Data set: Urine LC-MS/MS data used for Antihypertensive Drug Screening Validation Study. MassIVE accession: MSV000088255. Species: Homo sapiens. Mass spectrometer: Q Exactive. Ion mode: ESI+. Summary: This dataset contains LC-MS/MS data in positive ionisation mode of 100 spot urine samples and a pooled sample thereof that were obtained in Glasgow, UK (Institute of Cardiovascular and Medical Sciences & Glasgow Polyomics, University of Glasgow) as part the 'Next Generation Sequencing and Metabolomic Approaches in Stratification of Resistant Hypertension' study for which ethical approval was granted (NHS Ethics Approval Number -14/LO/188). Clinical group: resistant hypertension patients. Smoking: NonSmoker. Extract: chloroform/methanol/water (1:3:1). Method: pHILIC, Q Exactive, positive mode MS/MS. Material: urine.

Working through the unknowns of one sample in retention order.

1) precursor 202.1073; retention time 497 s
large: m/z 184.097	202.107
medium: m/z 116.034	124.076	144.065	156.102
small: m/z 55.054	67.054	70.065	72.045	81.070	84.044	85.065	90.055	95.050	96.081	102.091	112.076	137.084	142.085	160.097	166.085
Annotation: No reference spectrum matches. No confident formula. Small ions: 160.097 C7H14NO3+, 156.102 C8H14NO2+, 144.065 C6H10NO3+, 116.034 C4H6NO3+, 112.076 C6H10NO+, 102.091 C5H12NO+, 96.081 C6H10N+, 95.050 C6H7O+, 90.055 C3H8NO2+, 85.065 C5H9O+, 84.044 C4H6NO+, 81.070 C6H9+, 72.045 C3H6NO+, 70.065 C4H8N+, 67.054 C5H7+, 55.054 C4H7+.

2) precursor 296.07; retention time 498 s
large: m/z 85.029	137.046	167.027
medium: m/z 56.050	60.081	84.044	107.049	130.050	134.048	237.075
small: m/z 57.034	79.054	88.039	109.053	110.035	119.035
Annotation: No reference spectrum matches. No confident formula. Small ions: 130.050 C5H8NO3+, 110.035 C4H4N3O+, 107.049 C7H7O+, 88.039 C3H6NO2+, 85.029 C4H5O2+, 84.044 C4H6NO+, 60.081 C3H10N+, 56.050 C3H6N+.

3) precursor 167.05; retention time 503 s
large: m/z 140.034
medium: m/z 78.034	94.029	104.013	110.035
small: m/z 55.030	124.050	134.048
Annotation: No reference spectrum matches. No confident formula.

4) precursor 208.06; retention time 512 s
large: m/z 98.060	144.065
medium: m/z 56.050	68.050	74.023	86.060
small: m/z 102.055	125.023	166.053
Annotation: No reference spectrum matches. No confident formula. Small ions: 144.065 C6H10NO3+, 98.060 C5H8NO+, 86.060 C4H8NO+, 74.023 C2H4NO2+, 68.050 C4H6N+, 56.050 C3H6N+.

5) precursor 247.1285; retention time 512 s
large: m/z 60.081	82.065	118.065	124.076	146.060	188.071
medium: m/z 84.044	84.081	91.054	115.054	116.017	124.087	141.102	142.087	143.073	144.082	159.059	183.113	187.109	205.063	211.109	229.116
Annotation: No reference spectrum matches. No confident formula. Small ions: 142.087 C7H12NO2+, 141.102 C7H13N2O+, 124.087 C6H10N3+, 91.054 C7H7+, 84.081 C5H10N+, 84.044 C4H6NO+, 82.065 C5H8N+, 60.081 C3H10N+.

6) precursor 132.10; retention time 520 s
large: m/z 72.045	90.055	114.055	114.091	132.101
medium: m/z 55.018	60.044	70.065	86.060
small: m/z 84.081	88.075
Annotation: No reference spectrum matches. No confident formula. Small ions: 114.091 C6H12NO+, 90.055 C3H8NO2+, 88.075 C4H10NO+, 86.060 C4H8NO+, 72.045 C3H6NO+, 70.065 C4H8N+, 60.044 C2H6NO+.

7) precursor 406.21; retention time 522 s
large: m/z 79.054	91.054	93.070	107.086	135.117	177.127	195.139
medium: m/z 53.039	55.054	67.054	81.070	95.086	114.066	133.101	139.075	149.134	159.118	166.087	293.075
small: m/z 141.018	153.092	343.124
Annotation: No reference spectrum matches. No confident formula. Small ions: 141.018 C6H5O4+, 135.117 C10H15+, 114.066 C4H8N3O+, 107.086 C8H11+, 95.086 C7H11+, 93.070 C7H9+, 91.054 C7H7+, 81.070 C6H9+, 79.054 C6H7+, 67.054 C5H7+, 55.054 C4H7+, 53.039 C4H5+.

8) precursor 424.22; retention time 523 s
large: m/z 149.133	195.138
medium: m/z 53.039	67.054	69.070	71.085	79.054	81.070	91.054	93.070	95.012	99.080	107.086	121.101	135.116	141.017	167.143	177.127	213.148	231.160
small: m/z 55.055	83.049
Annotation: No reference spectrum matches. No confident formula. Small ions: 167.143 C11H19O+, 121.101 C9H13+, 107.086 C8H11+, 99.080 C6H11O+, 95.012 C5H3O2+, 93.070 C7H9+, 91.054 C7H7+, 83.049 C5H7O+, 81.070 C6H9+, 79.054 C6H7+, 71.085 C5H11+, 69.070 C5H9+, 67.054 C5H7+, 55.055 C4H7+, 53.039 C4H5+.

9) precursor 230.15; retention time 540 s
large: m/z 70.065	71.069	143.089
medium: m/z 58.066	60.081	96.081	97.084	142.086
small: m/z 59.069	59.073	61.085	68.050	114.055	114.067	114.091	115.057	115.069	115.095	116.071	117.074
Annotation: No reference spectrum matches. No confident formula. Small ions: 142.086 C7H12NO2+, 114.055 C5H8NO2+, 96.081 C6H10N+, 70.065 C4H8N+, 60.081 C3H10N+, 58.066 C3H8N+.

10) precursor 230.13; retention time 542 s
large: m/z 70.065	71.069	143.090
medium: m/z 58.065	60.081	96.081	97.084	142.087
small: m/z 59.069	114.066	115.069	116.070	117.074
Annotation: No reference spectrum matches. No confident formula. Small ions: 96.081 C6H10N+, 70.065 C4H8N+, 60.081 C3H10N+, 58.065 C3H8N+.

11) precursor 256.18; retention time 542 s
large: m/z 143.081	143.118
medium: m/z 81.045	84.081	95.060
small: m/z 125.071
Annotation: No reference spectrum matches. No confident formula. Small ions: 95.060 C5H7N2+, 84.081 C5H10N+, 81.045 C4H5N2+.

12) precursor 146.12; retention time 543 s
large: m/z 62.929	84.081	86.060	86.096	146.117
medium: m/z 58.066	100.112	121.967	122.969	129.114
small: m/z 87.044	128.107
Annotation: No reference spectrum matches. No confident formula.

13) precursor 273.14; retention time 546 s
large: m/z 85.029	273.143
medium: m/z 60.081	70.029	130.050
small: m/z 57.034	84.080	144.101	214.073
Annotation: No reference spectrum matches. No confident formula. Small ions: 70.029 C3H4NO+, 60.081 C3H10N+, 57.034 C3H5O+.

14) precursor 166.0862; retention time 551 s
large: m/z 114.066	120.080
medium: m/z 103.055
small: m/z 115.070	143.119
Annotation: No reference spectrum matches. No confident formula. Small ions: 103.055 C8H7+.

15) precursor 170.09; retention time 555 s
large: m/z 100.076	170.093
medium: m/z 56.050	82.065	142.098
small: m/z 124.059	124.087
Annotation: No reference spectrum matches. No confident formula. Small ions: 100.076 C5H10NO+.

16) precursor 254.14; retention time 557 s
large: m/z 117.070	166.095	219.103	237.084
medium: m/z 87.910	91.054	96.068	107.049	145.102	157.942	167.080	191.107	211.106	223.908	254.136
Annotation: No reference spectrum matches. No confident formula. Small ions: 117.070 C9H9+, 107.049 C7H7O+, 91.054 C7H7+.

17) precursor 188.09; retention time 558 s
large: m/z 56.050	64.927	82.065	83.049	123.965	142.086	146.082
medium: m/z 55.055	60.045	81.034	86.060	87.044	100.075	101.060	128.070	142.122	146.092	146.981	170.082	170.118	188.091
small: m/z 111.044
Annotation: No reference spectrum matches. No confident formula. Small ions: 146.092 C5H12N3O2+, 142.086 C7H12NO2+, 111.044 C6H7O2+, 101.060 C5H9O2+, 100.075 C5H10NO+, 87.044 C4H7O2+, 86.060 C4H8NO+, 83.049 C5H7O+, 81.034 C5H5O+, 60.045 C2H6NO+.

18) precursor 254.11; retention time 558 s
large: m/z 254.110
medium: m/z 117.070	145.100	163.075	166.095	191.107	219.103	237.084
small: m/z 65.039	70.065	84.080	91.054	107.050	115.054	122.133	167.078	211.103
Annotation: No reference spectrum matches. No confident formula. Small ions: 70.065 C4H8N+, 65.039 C5H5+.

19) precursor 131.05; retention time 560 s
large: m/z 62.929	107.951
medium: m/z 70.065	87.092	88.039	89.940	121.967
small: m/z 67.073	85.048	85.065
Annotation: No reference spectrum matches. No confident formula. Small ions: 70.065 C4H8N+.

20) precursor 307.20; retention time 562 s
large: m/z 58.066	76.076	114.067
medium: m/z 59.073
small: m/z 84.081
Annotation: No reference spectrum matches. No confident formula. Small ions: 114.067 C4H8N3O+, 84.081 C5H10N+, 76.076 C3H10NO+, 58.066 C3H8N+.

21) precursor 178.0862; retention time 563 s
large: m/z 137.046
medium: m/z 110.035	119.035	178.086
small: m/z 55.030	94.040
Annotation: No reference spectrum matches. No confident formula. Small ions: 137.046 C5H5N4O+, 119.035 C5H3N4+, 110.035 C4H4N3O+.

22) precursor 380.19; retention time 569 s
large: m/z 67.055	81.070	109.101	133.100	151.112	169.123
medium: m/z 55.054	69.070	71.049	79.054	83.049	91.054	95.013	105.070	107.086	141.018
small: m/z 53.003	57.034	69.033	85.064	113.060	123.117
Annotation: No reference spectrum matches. No confident formula. Small ions: 169.123 C10H17O2+, 151.112 C10H15O+, 123.117 C9H15+, 109.101 C8H13+, 107.086 C8H11+, 105.070 C8H9+, 95.013 C5H3O2+, 91.054 C7H7+, 83.049 C5H7O+, 81.070 C6H9+, 79.054 C6H7+, 71.049 C4H7O+, 69.070 C5H9+, 67.055 C5H7+, 55.054 C4H7+.
